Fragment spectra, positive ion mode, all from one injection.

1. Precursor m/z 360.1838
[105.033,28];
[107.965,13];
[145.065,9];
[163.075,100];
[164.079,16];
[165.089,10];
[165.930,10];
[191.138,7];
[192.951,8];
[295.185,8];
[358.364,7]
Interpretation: Tentatively Di(propylene glycol) dibenzoate, CC(COCC(C)OC(=O)c1ccccc1)OC(=O)c1ccccc1 or a related isomer (C20H22O5, [M+NH4]+). This scan alone may not settle the call. Elutes at 565 s.
Structure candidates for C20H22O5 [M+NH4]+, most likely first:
  Di(propylene glycol) dibenzoate, CC(COCC(C)OC(=O)c1ccccc1)OC(=O)c1ccccc1: 0.22
  2-(2-benzoyloxypropoxy)propyl benzoate, CC(COC(=O)c1ccccc1)OCC(C)OC(=O)c1ccccc1: 0.09
  3-(3-benzoyloxypropoxy)propyl benzoate, O=C(OCCCOCCCOC(=O)c1ccccc1)c1ccccc1: 0.06
  2-(1-benzoyloxypropan-2-yloxy)propyl benzoate, CC(COC(=O)c1ccccc1)OC(C)COC(=O)c1ccccc1: 0.05
  other: 0.58
Peak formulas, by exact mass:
  105.033: C7H5O+
  145.065: C10H9O+
  163.075: C10H11O2+ (C10H15NO3 lost)
  165.089: C10H13O2+ (C10H13NO3 lost)

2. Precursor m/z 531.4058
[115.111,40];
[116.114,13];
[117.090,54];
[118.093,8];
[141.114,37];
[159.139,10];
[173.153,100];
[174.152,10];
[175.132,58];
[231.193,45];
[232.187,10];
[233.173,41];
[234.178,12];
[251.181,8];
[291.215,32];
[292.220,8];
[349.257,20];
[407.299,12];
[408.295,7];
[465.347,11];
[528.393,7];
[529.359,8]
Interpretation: Best ion formula, uncertain: C33H55O5+. Elutes at 506 s.
Peak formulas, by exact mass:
  115.111: C7H15O+
  117.090: C6H13O2+
  173.153: C10H21O2+
  175.132: C9H19O3+
  231.193: C13H27O3+
  233.173: C12H25O4+
  251.181: C12H27O5+
  291.215: C15H31O5+

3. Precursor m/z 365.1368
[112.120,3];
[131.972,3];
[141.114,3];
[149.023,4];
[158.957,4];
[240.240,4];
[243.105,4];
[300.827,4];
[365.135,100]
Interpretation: Best ion formula, uncertain: C20H22NaO5+. This scan alone may not settle the call. Elutes at 568 s.

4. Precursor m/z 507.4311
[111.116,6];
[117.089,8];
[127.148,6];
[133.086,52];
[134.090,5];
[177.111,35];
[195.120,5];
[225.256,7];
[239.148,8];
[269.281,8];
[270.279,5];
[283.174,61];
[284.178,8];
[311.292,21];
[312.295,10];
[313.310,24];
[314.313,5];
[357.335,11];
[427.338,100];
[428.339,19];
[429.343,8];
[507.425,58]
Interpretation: Best ion formula, uncertain: C28H59O7+. Elutes at 480 s.
Structure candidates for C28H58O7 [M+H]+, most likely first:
  CCCCCCCCCCCCCCCCOCCOCCOCCOCCOCCOCCO: 0.37
  other: 0.63
Peak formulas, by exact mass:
  111.116: C8H15+
  117.089: C6H13O2+
  127.148: C9H19+
  195.120: C8H19O5+
  225.256: C16H33+
  239.148: C10H23O6+
  269.281: C18H37O+
  283.174: C12H27O7+
  313.310: C20H41O2+ (C8H18O5 lost)
  357.335: C22H45O3+ (C6H14O4 lost)
  427.338: C25H47O5+ (C3H12O2 lost)
  507.425: C28H59O7+ precursor

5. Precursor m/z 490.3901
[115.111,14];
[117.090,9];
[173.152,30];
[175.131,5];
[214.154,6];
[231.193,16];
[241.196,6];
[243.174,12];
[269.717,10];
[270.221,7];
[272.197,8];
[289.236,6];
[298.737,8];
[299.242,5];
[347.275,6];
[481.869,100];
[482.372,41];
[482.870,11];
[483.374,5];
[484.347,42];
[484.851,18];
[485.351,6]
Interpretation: Best ion formula, uncertain: C30H52NO4+. This scan alone may not settle the call. Much of the strong signal is not assigned to this ion. Elutes at 483 s.

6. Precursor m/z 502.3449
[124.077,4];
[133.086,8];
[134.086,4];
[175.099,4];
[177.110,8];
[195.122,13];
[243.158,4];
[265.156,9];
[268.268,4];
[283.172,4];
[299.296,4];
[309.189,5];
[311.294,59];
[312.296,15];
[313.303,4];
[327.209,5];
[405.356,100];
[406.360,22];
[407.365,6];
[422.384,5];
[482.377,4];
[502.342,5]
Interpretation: C23H52NO8S+; most likely C23H48O8S as [M+NH4]+. No structure assigned. This scan alone may not settle the call. Elutes at 480 s.
Structure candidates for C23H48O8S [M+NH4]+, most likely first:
  CCCCCCCCCCCCCCCOCCOCCOCCOCCOS(=O)(=O)O: 0.44
  other: 0.56
Peak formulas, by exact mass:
  133.086: C6H13O3+
  177.110: C8H17O4+
  195.122: C8H19O5+
  309.189: C14H29O7+ (C9H23NOS lost)
  311.294: C20H39O2+ (C3H13NO6S lost)
  405.356: C23H49O5+ (H3NO3S lost)
  502.342: C23H52NO8S+ precursor

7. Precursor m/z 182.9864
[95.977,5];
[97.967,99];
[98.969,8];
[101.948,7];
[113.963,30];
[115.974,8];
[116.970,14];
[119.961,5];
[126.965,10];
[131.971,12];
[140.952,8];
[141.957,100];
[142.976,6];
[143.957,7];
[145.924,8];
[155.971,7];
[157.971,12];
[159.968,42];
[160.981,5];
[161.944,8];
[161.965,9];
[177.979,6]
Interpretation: Likely inorganic or metal-containing ion. Elutes at 597 s.

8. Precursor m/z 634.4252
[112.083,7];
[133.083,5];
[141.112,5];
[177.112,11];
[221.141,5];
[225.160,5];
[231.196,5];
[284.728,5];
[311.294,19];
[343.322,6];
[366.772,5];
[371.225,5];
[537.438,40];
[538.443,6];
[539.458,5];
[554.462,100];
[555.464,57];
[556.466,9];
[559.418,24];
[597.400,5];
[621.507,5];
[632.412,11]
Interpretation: Best ion formula, uncertain: C29H64NO11S+. This scan alone may not settle the call. Elutes at 492 s.

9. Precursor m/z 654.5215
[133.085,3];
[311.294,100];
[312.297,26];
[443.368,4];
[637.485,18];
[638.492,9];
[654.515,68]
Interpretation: Tentatively CCCCCCCCCCCCCCCCCC(=O)OCCOCCOCCOCCOCCOCCOCCOCCO or a related isomer (C34H68O10, [M+NH4]+). Class: Fatty Acyls. Elutes at 490 s.
Structure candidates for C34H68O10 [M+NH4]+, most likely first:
  CCCCCCCCCCCCCCCCCC(=O)OCCOCCOCCOCCOCCOCCOCCOCCO: 0.69
  other: 0.31
Peak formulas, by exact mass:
  311.294: C20H39O2+
  637.485: C34H69O10+ (NH3 lost)
  654.515: C34H72NO10+ precursor

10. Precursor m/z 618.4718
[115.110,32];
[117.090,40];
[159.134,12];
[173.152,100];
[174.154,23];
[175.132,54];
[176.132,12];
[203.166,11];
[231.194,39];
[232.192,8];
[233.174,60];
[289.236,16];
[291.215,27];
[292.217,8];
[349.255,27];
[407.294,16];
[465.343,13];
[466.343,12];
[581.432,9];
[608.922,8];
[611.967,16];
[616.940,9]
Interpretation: Best ion formula, uncertain: C34H66NO8+. The selected precursor is its M+2 isotope peak. Elutes at 542 s.

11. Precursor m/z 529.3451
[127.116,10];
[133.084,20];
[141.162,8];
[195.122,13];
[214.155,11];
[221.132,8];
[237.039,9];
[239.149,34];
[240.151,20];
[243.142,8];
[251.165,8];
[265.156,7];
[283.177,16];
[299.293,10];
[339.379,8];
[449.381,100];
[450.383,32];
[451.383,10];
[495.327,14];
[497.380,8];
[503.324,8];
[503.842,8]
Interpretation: Tentatively CCCCCCCCCCCCCCCOCCOCCOCCOCCOCCOS(=O)(=O)O or a related isomer (C25H52O9S, [M+H]+). This scan alone may not settle the call. Elutes at 485 s.
Structure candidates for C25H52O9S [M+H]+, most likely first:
  CCCCCCCCCCCCCCCOCCOCCOCCOCCOCCOS(=O)(=O)O: 0.33
  other: 0.67
Peak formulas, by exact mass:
  133.084: C6H13O3+
  141.162: C10H21+
  195.122: C8H19O5+
  239.149: C10H23O6+
  243.142: C13H23O2S+
  265.156: C19H21O+
  299.293: C19H39O2+
  449.381: C25H53O6+ (SO3 lost)

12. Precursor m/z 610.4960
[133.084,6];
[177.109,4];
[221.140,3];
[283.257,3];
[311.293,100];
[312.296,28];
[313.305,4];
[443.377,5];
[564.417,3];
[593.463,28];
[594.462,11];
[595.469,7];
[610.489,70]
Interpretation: Tentatively CCCCCCCCCCCCCCCCCC(=O)OCCOCCOCCOCCOCCOCCOCCO or a related isomer (C32H64O9, [M+NH4]+). Class: Fatty Acyls. Elutes at 493 s.
Structure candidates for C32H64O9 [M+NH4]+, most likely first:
  CCCCCCCCCCCCCCCCCC(=O)OCCOCCOCCOCCOCCOCCOCCO: 0.54
  other: 0.46
Peak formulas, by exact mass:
  311.293: C20H39O2+
  313.305: C20H41O2+
  593.463: C32H65O9+ (NH3 lost)
  610.489: C32H68NO9+ precursor

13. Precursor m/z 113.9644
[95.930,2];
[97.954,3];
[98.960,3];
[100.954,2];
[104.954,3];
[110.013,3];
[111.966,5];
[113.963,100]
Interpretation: Likely inorganic or metal-containing ion. Elutes at 596 s.

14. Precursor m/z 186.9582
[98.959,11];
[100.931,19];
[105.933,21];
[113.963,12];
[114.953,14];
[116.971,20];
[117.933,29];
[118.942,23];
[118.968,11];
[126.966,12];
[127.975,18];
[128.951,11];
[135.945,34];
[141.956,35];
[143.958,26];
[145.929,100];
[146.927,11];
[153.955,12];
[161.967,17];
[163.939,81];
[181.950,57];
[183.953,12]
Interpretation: Likely inorganic or metal-containing ion. Elutes at 598 s.

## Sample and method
Organism: Homo sapiens
Acquired on: maXis
Sample metadata: material: skin swab
Data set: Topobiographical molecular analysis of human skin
